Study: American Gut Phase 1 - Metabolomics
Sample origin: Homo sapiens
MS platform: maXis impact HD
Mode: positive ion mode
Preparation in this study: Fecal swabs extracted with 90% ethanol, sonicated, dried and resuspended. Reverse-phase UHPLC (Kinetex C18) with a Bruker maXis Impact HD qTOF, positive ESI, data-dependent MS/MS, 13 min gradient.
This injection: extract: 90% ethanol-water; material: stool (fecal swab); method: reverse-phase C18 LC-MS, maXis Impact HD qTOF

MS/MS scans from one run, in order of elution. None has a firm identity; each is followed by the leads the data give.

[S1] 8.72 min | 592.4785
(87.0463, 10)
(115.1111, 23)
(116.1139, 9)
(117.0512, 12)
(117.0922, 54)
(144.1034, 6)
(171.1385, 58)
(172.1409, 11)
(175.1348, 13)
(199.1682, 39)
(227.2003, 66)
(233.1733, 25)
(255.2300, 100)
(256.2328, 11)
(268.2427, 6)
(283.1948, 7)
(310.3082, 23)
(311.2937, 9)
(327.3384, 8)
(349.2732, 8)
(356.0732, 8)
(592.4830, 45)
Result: Best ion formula, uncertain: C32H66NO8+. A better scan would help confirm this.
Annotated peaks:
  592.4830 = precursor
  311.2937 = C20H39O2+
  310.3082 = C20H40NO+
  255.2300 = C16H31O2+
  233.1733 = C12H25O4+
  227.2003 = C14H27O2+
  199.1682 = C12H23O2+
  175.1348 = C12H17N+•
  171.1385 = C10H19O2+
  115.1111 = C7H15O+

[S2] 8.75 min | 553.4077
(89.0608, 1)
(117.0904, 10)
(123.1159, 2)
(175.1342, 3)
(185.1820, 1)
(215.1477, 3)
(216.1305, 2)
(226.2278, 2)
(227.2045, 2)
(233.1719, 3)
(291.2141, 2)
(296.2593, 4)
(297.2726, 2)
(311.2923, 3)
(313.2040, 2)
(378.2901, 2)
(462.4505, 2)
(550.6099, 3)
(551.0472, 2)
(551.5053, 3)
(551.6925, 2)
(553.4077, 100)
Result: Best ion formula, uncertain: C30H58NaO7+. A better scan would help confirm this.

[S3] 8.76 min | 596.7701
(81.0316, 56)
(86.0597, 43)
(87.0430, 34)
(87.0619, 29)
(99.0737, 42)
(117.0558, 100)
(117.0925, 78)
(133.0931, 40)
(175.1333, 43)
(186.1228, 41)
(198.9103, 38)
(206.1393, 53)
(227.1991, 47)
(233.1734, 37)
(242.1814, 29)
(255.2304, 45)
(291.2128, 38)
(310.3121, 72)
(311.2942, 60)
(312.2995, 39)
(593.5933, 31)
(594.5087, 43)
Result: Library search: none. No formula scored well. Low-mass fragments fit 87.0430 C4H7O2+, 86.0597 C4H8NO+.

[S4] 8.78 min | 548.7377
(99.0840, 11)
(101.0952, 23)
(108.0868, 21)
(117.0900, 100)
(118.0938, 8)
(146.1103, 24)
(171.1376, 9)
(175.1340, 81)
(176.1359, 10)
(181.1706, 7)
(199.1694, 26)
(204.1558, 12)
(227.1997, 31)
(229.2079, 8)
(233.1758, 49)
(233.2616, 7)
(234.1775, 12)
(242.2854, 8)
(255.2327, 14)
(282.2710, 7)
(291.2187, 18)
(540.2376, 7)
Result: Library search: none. No formula scored well.

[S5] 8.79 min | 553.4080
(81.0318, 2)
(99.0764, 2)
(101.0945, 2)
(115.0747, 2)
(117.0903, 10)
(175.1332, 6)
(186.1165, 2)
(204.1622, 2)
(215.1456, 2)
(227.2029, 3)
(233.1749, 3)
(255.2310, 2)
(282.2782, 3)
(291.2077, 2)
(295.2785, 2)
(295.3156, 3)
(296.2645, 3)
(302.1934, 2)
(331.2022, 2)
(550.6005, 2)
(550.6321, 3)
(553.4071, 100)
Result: Best ion formula, uncertain: C30H58NaO7+. A better scan would help confirm this.

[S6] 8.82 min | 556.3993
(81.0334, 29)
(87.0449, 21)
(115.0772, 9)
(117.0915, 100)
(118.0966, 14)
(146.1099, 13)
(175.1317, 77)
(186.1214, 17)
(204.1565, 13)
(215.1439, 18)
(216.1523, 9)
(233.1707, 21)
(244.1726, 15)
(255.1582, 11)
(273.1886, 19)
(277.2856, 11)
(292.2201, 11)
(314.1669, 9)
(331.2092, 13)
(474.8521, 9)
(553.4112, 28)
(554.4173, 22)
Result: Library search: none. No formula scored well. Low-mass fragments fit 117.0915 C6H13O2+, 87.0449 C4H7O2+.

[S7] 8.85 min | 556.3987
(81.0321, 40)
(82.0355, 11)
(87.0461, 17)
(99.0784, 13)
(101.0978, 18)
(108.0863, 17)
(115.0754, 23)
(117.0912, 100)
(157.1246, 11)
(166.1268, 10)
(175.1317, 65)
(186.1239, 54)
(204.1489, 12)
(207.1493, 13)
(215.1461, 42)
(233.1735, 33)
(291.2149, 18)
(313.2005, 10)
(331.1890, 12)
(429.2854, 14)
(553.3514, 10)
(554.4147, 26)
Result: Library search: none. No formula scored well. Low-mass fragments fit 117.0912 C6H13O2+, 115.0754 C6H11O2+.

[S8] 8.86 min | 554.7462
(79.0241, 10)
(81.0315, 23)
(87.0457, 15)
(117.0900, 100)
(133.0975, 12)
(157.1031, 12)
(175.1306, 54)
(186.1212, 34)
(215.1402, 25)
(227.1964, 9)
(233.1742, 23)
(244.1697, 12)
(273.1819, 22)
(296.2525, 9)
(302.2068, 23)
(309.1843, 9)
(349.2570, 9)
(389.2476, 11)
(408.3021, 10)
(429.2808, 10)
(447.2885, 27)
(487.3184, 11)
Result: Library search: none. No formula scored well.
